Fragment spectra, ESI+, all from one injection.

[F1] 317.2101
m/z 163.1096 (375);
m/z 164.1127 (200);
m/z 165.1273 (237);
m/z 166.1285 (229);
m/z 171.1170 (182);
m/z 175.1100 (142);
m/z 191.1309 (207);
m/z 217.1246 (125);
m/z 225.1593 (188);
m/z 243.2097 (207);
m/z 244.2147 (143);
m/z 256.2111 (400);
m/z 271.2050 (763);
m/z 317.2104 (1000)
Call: Ion formula C20H29O3+; adduct and structure open. tR 6.5 min.

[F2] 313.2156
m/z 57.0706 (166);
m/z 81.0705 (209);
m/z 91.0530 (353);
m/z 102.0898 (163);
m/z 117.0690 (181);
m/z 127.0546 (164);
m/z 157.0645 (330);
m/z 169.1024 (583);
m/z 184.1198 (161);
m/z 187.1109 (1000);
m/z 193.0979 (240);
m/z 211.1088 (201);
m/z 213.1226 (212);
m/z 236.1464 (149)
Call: Ion formula C21H29O2+; adduct and structure open. tR 6.5 min.

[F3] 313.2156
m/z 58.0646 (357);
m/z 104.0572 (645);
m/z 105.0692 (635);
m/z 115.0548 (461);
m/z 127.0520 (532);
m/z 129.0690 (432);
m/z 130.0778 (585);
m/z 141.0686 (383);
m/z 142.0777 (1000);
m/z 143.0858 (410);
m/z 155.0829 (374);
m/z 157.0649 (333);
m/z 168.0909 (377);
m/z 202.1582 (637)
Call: Ion C21H29O2+, likely [M+H]+ of C21H28O2; structure open. tR 6.5 min.

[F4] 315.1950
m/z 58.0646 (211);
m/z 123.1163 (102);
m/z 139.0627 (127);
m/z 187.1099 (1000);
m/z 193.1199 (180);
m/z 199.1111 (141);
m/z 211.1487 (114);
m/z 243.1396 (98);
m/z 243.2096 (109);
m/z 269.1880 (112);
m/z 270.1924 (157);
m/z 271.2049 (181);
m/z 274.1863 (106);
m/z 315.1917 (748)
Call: Losses from the precursor: CO2 to 271.2049. By mass alone: 123.1163 C9H15+, 58.0646 C3H8N+. tR 6.5 min.

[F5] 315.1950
m/z 58.0646 (607);
m/z 69.0702 (582) "C5H9+";
m/z 93.0704 (444) "C7H9+";
m/z 105.0706 (483) "C8H9+";
m/z 107.0858 (655) "C8H11+";
m/z 121.0992 (412);
m/z 133.0646 (700) "C9H9O+ loss of C11H18O2";
m/z 133.1010 (663) "C10H13+ loss of C10H14O3";
m/z 143.0839 (467);
m/z 153.0703 (499) "C12H9+ loss of C8H18O3";
m/z 159.1165 (958) "C12H15+ loss of C8H12O3";
m/z 171.0808 (601) "C12H11O+ loss of C8H16O2";
m/z 187.1098 (1000);
m/z 199.1106 (624) "C14H15O+ loss of C6H12O2"
Call: Ion C20H27O3+, likely [M+H]+ of C20H26O3; structure open. (p = 0.79). tR 6.5 min.

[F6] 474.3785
m/z 71.0872 (100);
m/z 87.0435 (98) "C4H7O2+";
m/z 89.0595 (963);
m/z 133.0851 (194);
m/z 177.1143 (49);
m/z 236.1503 (181) "C10H22NO5+";
m/z 265.1674 (53);
m/z 267.2074 (75);
m/z 434.1195 (110);
m/z 456.3686 (75) "C26H50NO5+ loss of H2O";
m/z 457.1211 (127);
m/z 457.3666 (43);
m/z 459.2749 (119);
m/z 474.3771 (1000) "C26H52NO6+ precursor"
Call: Tentative composition C26H52NO6+. (p = 0.55). tR 6.5 min.

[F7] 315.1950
m/z 89.0583 (97);
m/z 102.0918 (142);
m/z 107.0859 (82) "C8H11+";
m/z 109.1008 (206) "C8H13+";
m/z 131.0840 (254);
m/z 145.0634 (123);
m/z 149.0948 (124);
m/z 163.1128 (181);
m/z 187.1118 (1000) "C13H15O+ loss of C7H12O2";
m/z 199.1122 (147) "C14H15O+ loss of C6H12O2";
m/z 201.1617 (84);
m/z 259.1516 (83);
m/z 271.2061 (105) "C19H27O+ loss of CO2";
m/z 315.1947 (377) "C20H27O3+ precursor"
Call: [M+H]+ of C20H26O3; a weak lead is CC(C)c1ccc2c(c1)C(=O)CC1C(C)(C(=O)O)CCCC21C or something close to it. (p = 0.57). tR 6.6 min.
Structure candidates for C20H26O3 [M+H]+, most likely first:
  CC(C)c1ccc2c(c1)C(=O)CC1C(C)(C(=O)O)CCCC21C, p=0.42
  none of these, p=0.58

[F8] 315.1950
m/z 58.0648 (365);
m/z 69.0695 (500) "C5H9+";
m/z 79.0531 (504) "C6H7+";
m/z 107.0492 (327) "C7H7O+";
m/z 117.0684 (634);
m/z 145.0634 (508);
m/z 147.0797 (676) "C10H11O+ loss of C10H16O2";
m/z 157.0638 (485) "C11H9O+ loss of C9H18O2";
m/z 159.0792 (414) "C11H11O+ loss of C9H16O2";
m/z 171.0791 (515) "C12H11O+ loss of C8H16O2";
m/z 173.1315 (325) "C13H17+ loss of C7H10O3";
m/z 187.1117 (1000) "C13H15O+ loss of C7H12O2";
m/z 229.1558 (614);
m/z 239.1687 (515)
Call: Ion C20H27O3+, likely [M+H]+ of C20H26O3; structure open. (p = 0.83). tR 6.6 min.
Structure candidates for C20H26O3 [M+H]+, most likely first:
  CC(C)c1ccc2c(c1)C(=O)CC1C(C)(C(=O)O)CCCC21C, p=0.31
  none of these, p=0.69

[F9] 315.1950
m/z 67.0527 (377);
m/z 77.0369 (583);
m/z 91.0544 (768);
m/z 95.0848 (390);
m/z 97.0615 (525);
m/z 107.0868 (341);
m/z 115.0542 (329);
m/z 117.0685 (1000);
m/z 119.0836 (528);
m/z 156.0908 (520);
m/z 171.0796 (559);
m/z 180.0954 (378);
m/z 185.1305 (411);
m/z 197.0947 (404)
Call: Ion formula C20H27O3+; adduct and structure open. Some main peaks are unassigned, so the spectrum may be mixed. tR 6.6 min.

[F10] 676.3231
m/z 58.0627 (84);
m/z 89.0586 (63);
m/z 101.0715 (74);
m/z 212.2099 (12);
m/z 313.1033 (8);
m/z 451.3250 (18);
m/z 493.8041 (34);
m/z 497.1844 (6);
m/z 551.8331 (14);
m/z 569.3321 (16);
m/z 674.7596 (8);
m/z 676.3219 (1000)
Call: By mass alone: 101.0715 C4H9N2O+, 89.0586 C4H9O2+. Commonly read as 89.0586 (polyethylene glycol unit), though other structures fit. tR 6.6 min.

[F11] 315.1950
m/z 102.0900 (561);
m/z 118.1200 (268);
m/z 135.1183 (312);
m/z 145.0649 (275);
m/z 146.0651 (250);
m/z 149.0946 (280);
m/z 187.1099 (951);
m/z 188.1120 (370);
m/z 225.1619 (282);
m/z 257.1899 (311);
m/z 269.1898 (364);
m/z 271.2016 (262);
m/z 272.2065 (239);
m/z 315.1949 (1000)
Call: Ion C20H27O3+, likely [M+H]+ of C20H26O3; structure open. tR 6.6 min.

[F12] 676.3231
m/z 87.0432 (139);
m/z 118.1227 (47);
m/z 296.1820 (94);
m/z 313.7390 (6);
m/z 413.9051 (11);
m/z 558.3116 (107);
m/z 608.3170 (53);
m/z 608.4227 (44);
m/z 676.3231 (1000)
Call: By mass alone: 118.1227 C6H16NO+, 87.0432 C4H7O2+. tR 6.6 min.

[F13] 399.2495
m/z 55.0551 (395) "C4H7+";
m/z 57.0701 (1000) "C4H9+";
m/z 69.0698 (33);
m/z 89.0599 (112) "C4H9O2+";
m/z 119.0881 (104);
m/z 143.0863 (67) "C11H11+";
m/z 159.0767 (64);
m/z 159.1125 (91);
m/z 179.0847 (147);
m/z 359.1895 (154)
Call: Likely Tri(butoxyethyl)phosphate, CCCCOCCOP(=O)(OCCOCCCC)OCCOCCCC or a close isomer (C18H39O7P, [M+H]+). Class: Organic phosphoric acids and derivatives. A better scan would help confirm this. (p = 0.89). tR 6.6 min.
Structure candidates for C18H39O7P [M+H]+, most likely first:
  Tri(butoxyethyl)phosphate, CCCCOCCOP(=O)(OCCOCCCC)OCCOCCCC, p=0.36
  tris[2-[(2-methylpropan-2-yl)oxy]ethyl] phosphate, CC(C)(C)OCCOP(=O)(OCCOC(C)(C)C)OCCOC(C)(C)C, p=0.04
  none of these, p=0.60

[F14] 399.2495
m/z 55.0546 (869) "C4H7+";
m/z 57.0708 (1000) "C4H9+";
m/z 67.0544 (146) "C5H7+";
m/z 98.9820 (528);
m/z 109.0985 (180);
m/z 119.0880 (247);
m/z 168.0763 (214);
m/z 193.0647 (40)
Call: [M+H]+ of C18H39O7P; best candidate, uncertain: Tri(butoxyethyl)phosphate, CCCCOCCOP(=O)(OCCOCCCC)OCCOCCCC. (p = 0.51). tR 6.6 min.
Structure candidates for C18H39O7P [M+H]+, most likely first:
  Tri(butoxyethyl)phosphate, CCCCOCCOP(=O)(OCCOCCCC)OCCOCCCC, p=0.51
  tris[2-(2-methylpropoxy)ethyl] phosphate, CC(C)COCCOP(=O)(OCCOCC(C)C)OCCOCC(C)C, p=0.22
  tris(2-butan-2-yloxyethyl) phosphate, CCC(C)OCCOP(=O)(OCCOC(C)CC)OCCOC(C)CC, p=0.03
  none of these, p=0.24

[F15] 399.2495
m/z 55.0557 (109);
m/z 57.0701 (1000) "C4H9+";
m/z 84.0878 (50);
m/z 89.0586 (219) "C4H9O2+";
m/z 103.0390 (153) "C4H7O3+";
m/z 124.9921 (162);
m/z 145.1009 (139) "C11H13+";
m/z 314.3490 (33)
Call: [M+H]+ of C18H39O7P; best candidate, uncertain: Tri(butoxyethyl)phosphate, CCCCOCCOP(=O)(OCCOCCCC)OCCOCCCC. (p = 0.64). tR 6.6 min.
Structure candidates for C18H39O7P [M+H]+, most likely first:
  Tri(butoxyethyl)phosphate, CCCCOCCOP(=O)(OCCOCCCC)OCCOCCCC, p=0.64
  none of these, p=0.36

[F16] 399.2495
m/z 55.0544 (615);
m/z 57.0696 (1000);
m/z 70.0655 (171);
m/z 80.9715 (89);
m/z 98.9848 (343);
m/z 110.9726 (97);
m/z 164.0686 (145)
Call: By mass alone: 70.0655 C4H8N+, 57.0696 C4H9+, 55.0544 C4H7+. Commonly read as 70.0655 (proline immonium), though other structures fit. tR 6.6 min.

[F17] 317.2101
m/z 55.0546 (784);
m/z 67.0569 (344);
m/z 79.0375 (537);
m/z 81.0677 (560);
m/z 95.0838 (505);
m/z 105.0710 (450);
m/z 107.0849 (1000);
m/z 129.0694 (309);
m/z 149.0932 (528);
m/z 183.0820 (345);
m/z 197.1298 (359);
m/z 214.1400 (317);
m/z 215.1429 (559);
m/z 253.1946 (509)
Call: Ion C20H29O3+, likely [M+H]+ of C20H28O3; structure open. tR 6.6 min.

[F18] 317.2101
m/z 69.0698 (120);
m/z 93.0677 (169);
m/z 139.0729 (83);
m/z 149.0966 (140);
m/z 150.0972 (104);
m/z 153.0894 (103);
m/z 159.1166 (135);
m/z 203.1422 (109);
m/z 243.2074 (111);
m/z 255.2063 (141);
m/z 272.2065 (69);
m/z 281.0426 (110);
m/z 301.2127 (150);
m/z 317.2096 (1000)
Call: Ion C20H29O3+, likely [M+H]+ of C20H28O3; structure open. tR 6.7 min.

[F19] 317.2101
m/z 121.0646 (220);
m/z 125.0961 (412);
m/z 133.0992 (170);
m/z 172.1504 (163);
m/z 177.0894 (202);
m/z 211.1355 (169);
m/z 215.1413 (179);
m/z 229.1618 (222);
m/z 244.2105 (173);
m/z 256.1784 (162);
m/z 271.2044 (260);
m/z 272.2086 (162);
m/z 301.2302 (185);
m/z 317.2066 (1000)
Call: Losses from the precursor: CH2O2 to 271.2044. tR 6.7 min.

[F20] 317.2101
m/z 59.0507 (381);
m/z 67.0174 (295) "C4H3O+";
m/z 77.0390 (417) "C6H5+";
m/z 79.0535 (305) "C6H7+";
m/z 93.0339 (698) "C6H5O+";
m/z 94.0405 (379) "C6H6O+•";
m/z 106.0730 (423);
m/z 117.0683 (489);
m/z 119.0859 (1000) "C9H11+ loss of C11H18O3";
m/z 120.0879 (245);
m/z 128.0639 (567);
m/z 131.0855 (936) "C10H11+ loss of C10H18O3";
m/z 159.1164 (575) "C12H15+ loss of C8H14O3";
m/z 193.1006 (526)
Call: Ion C20H29O3+, likely [M+H]+ of C20H28O3; structure open. (p = 0.73). tR 6.7 min.
Structure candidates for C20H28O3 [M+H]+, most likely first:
  15-deoxy-PGJ2, CCCCCC=CC=C1C(=O)C=CC1CC=CCCCC(=O)O, p=0.17
  C=C1CCC2(C)CCC3=C(C)C(=O)OC(CC(C)CC(=O)C1)C32, p=0.04
  Euniolide, C=C1C(=O)OC2CC(C)=CCCC(C)=CCCC3(C)OC3CC12, p=0.03
  none of these, p=0.76

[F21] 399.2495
m/z 55.0538 (537) "C4H7+";
m/z 57.0704 (1000) "C4H9+";
m/z 58.0722 (134);
m/z 59.0499 (197) "C3H7O+";
m/z 70.0642 (64);
m/z 72.0882 (68);
m/z 79.0534 (62) "C6H7+";
m/z 88.0771 (90);
m/z 98.0578 (94);
m/z 98.9834 (280) "H4O4P+";
m/z 102.0897 (127);
m/z 114.0743 (62);
m/z 146.0974 (52);
m/z 267.7869 (53)
Call: Likely Tri(butoxyethyl)phosphate, CCCCOCCOP(=O)(OCCOCCCC)OCCOCCCC or a close isomer (C18H39O7P, [M+H]+). A better scan would help confirm this. (p = 0.89). tR 6.7 min.
Structure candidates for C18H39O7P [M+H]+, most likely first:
  Tri(butoxyethyl)phosphate, CCCCOCCOP(=O)(OCCOCCCC)OCCOCCCC, p=0.36
  tris[2-[(2-methylpropan-2-yl)oxy]ethyl] phosphate, CC(C)(C)OCCOP(=O)(OCCOC(C)(C)C)OCCOC(C)(C)C, p=0.04
  none of these, p=0.60

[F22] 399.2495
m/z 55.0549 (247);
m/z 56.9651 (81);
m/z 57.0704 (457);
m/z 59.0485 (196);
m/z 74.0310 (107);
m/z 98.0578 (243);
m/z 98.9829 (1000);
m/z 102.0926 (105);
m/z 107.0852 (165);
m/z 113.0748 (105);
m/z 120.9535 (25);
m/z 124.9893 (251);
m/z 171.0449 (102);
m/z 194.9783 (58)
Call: Ion formula C18H40O7P+; adduct and structure open. tR 6.7 min.

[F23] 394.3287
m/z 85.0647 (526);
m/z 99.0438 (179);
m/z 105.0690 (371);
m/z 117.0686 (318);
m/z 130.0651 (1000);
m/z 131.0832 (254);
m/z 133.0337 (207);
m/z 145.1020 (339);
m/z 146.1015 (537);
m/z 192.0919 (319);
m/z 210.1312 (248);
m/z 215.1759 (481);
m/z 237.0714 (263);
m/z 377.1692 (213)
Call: By mass alone: 130.0651 C9H8N+, 105.0690 C8H9+. Commonly read as 130.0651 (indole methylene), though other structures fit. tR 6.7 min.

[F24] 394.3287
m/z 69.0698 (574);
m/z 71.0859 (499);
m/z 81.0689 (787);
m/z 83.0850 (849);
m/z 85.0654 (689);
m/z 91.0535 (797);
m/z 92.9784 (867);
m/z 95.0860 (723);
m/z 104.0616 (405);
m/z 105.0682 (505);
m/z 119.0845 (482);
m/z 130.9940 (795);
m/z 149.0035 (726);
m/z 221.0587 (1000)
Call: By mass alone: 95.0860 C7H11+, 91.0535 C7H7+, 85.0654 C5H9O+, 83.0850 C6H11+, 81.0689 C6H9+, 71.0859 C5H11+, 69.0698 C5H9+. Commonly read as 91.0535 (benzyl or tropylium), though other structures fit. tR 6.8 min.

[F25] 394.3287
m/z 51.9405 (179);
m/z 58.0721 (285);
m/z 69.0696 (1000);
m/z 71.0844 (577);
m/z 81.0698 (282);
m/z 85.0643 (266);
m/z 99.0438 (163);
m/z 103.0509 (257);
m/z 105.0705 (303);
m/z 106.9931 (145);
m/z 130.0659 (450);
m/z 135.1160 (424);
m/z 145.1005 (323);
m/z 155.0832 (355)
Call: By mass alone: 145.1005 C11H13+, 135.1160 C10H15+, 130.0659 C9H8N+, 105.0705 C8H9+, 81.0698 C6H9+, 69.0696 C5H9+. Commonly read as 130.0659 (indole methylene), though other structures fit. tR 6.8 min.

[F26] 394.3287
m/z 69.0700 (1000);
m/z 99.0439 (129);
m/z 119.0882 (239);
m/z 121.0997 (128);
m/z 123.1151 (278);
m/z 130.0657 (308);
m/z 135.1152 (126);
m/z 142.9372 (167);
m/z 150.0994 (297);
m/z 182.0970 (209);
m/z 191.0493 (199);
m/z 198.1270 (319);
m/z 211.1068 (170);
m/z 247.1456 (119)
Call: Tentative formulas, best first: C24H44NO3+ 0.19. By mass alone: 130.0657 C9H8N+, 69.0700 C5H9+. Commonly read as 130.0657 (indole methylene), though other structures fit. tR 6.8 min.

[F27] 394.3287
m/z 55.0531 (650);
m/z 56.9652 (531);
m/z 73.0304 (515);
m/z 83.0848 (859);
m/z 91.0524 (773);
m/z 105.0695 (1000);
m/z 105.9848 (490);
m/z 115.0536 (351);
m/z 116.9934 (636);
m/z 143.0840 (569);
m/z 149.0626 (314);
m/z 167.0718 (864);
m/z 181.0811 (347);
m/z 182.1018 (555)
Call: Tentative formulas, best first: C24H44NO3+ 0.10. By mass alone: 115.0536 C9H7+, 105.0695 C8H9+, 83.0848 C6H11+. tR 6.8 min.

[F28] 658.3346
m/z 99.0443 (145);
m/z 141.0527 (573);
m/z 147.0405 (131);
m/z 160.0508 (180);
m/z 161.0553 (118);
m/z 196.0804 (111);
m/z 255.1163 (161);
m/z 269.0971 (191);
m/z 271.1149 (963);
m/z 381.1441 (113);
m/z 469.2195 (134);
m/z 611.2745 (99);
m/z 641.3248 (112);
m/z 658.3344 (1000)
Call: By mass alone: 99.0443 C5H7O2+. tR 6.8 min.

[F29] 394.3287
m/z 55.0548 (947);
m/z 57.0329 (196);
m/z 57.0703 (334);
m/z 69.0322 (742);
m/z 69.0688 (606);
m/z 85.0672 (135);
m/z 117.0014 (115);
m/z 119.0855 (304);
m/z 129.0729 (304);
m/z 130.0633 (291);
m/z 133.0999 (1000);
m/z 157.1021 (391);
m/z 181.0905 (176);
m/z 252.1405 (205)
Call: By mass alone: 119.0855 C9H11+, 69.0688 C5H9+, 57.0703 C4H9+, 57.0329 C3H5O+, 55.0548 C4H7+. tR 6.8 min.

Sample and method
Source: Tolypocladium inflatum
Acquired on: 6545 Q-TOF LC/MS
Preparation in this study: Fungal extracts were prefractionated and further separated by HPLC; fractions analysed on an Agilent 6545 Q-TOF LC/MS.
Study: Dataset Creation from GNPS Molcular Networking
